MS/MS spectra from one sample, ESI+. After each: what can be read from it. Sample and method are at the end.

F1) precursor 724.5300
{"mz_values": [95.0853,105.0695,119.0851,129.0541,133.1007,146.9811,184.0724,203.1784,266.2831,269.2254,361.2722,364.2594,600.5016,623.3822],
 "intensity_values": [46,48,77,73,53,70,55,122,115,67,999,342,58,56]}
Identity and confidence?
Small ions: 133.1007 C10H13+, 129.0541 C6H9O3+, 119.0851 C9H11+. Ranked ion formulas (unconfirmed): C41H74NO9+ (score 0.24, explains 84%); C39H75NNaO9+ (score 0.10, explains 84%). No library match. Observed at 55.4 min.

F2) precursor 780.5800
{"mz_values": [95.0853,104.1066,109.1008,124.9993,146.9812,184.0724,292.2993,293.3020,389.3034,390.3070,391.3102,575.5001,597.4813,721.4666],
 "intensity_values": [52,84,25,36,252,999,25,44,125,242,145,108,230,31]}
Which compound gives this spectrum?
Small ions: 104.1066 C5H14NO+, 95.0853 C7H11+. No formula scored well. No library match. Observed at 55.6 min.

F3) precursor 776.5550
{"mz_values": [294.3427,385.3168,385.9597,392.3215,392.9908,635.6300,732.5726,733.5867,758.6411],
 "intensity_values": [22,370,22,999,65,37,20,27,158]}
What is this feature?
Ion formula C45H79NO7P+; adduct and structure open. This scan alone may not settle the call. Observed at 55.9 min.

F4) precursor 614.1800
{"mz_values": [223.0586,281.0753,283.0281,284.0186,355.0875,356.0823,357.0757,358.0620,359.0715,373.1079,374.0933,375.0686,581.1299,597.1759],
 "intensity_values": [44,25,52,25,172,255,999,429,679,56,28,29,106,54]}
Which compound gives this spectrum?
Ranked ion formulas (unconfirmed): C25H32N3O15+ (score 0.08, explains 90%). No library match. Observed at 56.1 min.

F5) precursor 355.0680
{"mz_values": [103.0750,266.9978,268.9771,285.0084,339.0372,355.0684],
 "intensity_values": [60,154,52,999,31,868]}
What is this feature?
Likely siloxane background ion. Observed at 56.1 min.

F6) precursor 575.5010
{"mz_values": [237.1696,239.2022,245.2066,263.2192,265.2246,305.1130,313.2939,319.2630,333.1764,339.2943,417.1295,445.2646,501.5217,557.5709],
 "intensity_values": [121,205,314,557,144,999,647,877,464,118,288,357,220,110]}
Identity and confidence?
Best ion formula, uncertain: C37H67O4+. Some main peaks are unassigned, so the spectrum may be mixed. Observed at 56.6 min.

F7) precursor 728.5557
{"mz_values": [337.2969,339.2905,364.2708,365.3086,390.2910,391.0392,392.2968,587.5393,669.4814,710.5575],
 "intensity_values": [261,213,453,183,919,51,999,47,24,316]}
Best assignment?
Ion formula C41H79NO7P+; adduct and structure open. Likely class: Glycerophospholipids. Observed at 57.0 min.
Peak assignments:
  339.2905 C24H37N+•
  587.5393 C39H71O3+

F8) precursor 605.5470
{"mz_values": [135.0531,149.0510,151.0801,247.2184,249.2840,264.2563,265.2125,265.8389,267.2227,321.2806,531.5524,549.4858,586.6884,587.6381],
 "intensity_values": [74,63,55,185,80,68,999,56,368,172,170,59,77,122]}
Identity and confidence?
Ion formula C39H73O4+; adduct and structure open. This scan alone may not settle the call. Observed at 57.1 min.

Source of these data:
Organism: Mus musculus
Instrument: LTQ Orbitrap Velos
Method: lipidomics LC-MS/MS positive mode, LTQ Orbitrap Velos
Material: lung
Time: 4 days
Study: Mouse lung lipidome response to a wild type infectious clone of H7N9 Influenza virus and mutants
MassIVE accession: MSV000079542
